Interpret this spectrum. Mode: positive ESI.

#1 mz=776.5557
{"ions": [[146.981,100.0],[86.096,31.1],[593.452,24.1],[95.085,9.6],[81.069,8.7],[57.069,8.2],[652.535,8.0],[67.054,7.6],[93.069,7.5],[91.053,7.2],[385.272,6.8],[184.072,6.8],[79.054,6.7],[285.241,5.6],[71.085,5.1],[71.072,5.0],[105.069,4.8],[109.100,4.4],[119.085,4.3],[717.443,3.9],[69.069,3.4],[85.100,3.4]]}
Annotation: Composition C45H79NO7P+; not identified further. A better scan would help confirm this. tR 16.2 min.

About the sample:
Species: Homo sapiens
MS platform: Orbitrap Fusion Lumos
Study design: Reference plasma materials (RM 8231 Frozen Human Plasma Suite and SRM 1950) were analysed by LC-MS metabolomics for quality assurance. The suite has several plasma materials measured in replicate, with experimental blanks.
Method: C18 HSS T3, positive mode
Extract: cold ethanol protein precipitation
Material: plasma (NIST RM 8231 suite)
Group: suite 2 material B
Title: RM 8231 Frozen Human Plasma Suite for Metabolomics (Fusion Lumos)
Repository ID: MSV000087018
